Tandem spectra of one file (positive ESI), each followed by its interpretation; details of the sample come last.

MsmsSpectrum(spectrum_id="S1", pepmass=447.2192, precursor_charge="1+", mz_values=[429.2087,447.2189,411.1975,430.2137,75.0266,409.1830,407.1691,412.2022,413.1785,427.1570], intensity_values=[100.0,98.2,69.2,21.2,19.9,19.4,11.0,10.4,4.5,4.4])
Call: Losses from the precursor: H2O to 429.2087, 2 H2O to 411.1975. Ranked ion formulas (unconfirmed): C25H35O5S+ (62% of fragment height). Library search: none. RT = 5.1 min

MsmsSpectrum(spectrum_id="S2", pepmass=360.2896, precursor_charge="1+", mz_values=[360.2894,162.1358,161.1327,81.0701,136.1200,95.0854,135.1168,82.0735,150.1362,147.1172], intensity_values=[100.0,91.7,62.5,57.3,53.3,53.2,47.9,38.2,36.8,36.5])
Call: Best ion formula, uncertain: C23H38NO2+. This scan alone may not settle the call. RT = 5.2 min

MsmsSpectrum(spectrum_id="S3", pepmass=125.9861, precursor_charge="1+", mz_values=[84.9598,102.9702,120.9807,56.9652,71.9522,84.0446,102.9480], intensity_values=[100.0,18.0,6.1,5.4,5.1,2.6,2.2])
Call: Probably not a sample metabolite as such: calcium adduct ion, CaC3H4NO2+. RT = 5.2 min

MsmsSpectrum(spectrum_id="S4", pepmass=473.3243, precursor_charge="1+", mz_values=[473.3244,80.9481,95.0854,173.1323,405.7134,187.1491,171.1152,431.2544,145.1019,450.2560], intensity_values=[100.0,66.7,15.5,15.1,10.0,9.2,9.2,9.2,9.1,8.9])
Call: Best ion formula, uncertain: C29H45O5+. This scan alone may not settle the call. RT = 5.2 min

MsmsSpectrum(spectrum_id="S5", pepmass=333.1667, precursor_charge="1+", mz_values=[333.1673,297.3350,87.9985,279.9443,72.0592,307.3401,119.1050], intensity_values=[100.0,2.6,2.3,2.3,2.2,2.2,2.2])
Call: Best ion formula, uncertain: C17H26NaO5+. This scan alone may not settle the call. RT = 5.2 min

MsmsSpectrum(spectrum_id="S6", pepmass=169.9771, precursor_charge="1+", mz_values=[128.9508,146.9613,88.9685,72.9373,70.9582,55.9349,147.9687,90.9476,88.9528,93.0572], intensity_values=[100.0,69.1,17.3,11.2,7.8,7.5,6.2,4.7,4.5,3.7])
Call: Reads as inorganic or metal-containing ion. RT = 5.2 min

MsmsSpectrum(spectrum_id="S7", pepmass=194.1174, precursor_charge="1+", mz_values=[194.1174,135.0440,71.9522,111.9683,58.0656,129.9791,135.1169,130.9888,112.9783,70.9420], intensity_values=[100.0,61.9,28.4,24.3,18.3,11.5,11.3,10.0,6.6,6.0], annotation=["C11H16NO2+ precursor","C8H7O2+ (loss of C3H9N)","","","C3H8N+","","C10H15+ (loss of CHNO2)","","",""])
Call: C11H16NO2+; most likely C11H16NO2 as [M]+. No structure assigned. RT = 5.2 min.
Chance of each structure for C11H16NO2 [M]+: (4-carboxyphenyl)methyl-trimethylazanium, C[N+](C)(C)Cc1ccc(C(=O)O)cc1 (0.48); (3-carboxyphenyl)methyl-trimethylazanium, C[N+](C)(C)Cc1cccc(C(=O)O)c1 (0.03); other (0.49)

MsmsSpectrum(spectrum_id="S8", pepmass=455.3155, precursor_charge="1+", mz_values=[413.2663,414.2689,185.1324,455.3159,187.1480,233.1534,161.1326,95.0855,173.1326,119.0857], intensity_values=[100.0,98.6,42.0,38.2,35.0,32.5,31.3,29.9,27.6,26.4], annotation=["","","C14H17+","C29H43O4+ precursor","C14H19+","C15H21O2+","C12H17+","C7H11+","C13H17+","C9H11+"])
Call: Composition C29H43O4+; not identified further. This scan alone may not settle the call. RT = 5.2 min

MsmsSpectrum(spectrum_id="S9", pepmass=415.2818, precursor_charge="1+", mz_values=[415.2818,119.0855,397.2698,159.1171,340.0903,341.8941,147.1705,117.8486], intensity_values=[100.0,10.6,7.2,1.0,0.7,0.7,0.7,0.6], annotation=["C24H40NaO4+ precursor","C9H11+","C24H38NaO3+ (loss of H2O)","C12H15+","","","",""])
Call: Best ion formula, uncertain: C24H40NaO4+. RT = 5.3 min

MsmsSpectrum(spectrum_id="S10", pepmass=430.3135, precursor_charge="1+", mz_values=[75.0266,430.3152,92.0528,81.0700,215.1796,175.1483,147.1171,161.1321,339.2679,121.1012], intensity_values=[100.0,38.0,30.3,22.6,8.4,7.3,6.1,6.1,5.6,5.4], annotation=["C3H7S+","C27H44NOS+ precursor","C3H10NS+","C6H9+","C16H23+","C13H19+","C11H15+","C12H17+","C24H35O+ (loss of C3H9NS)","C9H13+"])
Call: C27H44NOS+; most likely C27H47NO3S as [M+H-2H2O]+. No structure assigned. RT = 5.3 min.
Chance of each structure for C27H47NO3S [M+H-2H2O]+: CSCCNC(=O)CCC(C)C1CCC2C3C(O)CC4CC(O)CCC4(C)C3CCC12C (0.24); CSCCNC(=O)CCC(C)C1CCC2C3CC(O)C4CC(O)CCC4(C)C3CCC12C (in silico) (0.11); CSCCNC(=O)CCC(C)C1CCC2C3CCC4CC(O)CCC4(C)C3CC(O)C12C (0.04); other (0.61)

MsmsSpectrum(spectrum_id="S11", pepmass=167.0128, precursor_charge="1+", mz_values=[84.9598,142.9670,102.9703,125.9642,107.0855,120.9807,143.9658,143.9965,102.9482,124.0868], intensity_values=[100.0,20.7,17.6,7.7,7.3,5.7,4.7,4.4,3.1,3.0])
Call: Reads as inorganic or metal-containing ion. RT = 5.3 min

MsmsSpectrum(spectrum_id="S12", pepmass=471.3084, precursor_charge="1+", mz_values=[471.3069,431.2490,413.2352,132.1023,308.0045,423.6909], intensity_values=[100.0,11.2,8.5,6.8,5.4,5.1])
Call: Best ion formula, uncertain: C27H44NaO5+. This scan alone may not settle the call. RT = 5.3 min

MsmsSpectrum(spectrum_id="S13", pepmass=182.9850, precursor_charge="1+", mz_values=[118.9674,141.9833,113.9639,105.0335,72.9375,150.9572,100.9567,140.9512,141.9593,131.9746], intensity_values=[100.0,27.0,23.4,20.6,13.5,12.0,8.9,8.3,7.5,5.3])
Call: Reads as inorganic or metal-containing ion. RT = 5.4 min

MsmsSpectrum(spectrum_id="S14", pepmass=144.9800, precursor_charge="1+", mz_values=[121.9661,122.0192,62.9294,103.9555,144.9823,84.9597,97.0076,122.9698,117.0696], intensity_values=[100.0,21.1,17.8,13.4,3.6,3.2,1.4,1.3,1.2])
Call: Reads as inorganic or metal-containing ion. RT = 5.5 min

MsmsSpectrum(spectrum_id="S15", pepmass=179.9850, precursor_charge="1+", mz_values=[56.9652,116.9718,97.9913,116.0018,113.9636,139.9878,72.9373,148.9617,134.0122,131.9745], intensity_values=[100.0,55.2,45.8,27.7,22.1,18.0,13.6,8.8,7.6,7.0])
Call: Reads as inorganic or metal-containing ion. RT = 5.6 min

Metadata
Source: Rattus
Acquired on: Q Exactive
Study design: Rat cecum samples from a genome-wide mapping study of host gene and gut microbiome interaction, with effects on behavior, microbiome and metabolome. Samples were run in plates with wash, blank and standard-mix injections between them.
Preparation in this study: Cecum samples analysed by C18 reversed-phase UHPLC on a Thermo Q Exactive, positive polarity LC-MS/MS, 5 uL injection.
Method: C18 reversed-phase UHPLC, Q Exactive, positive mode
Material: cecum
Study: SEED - Rat Cecum
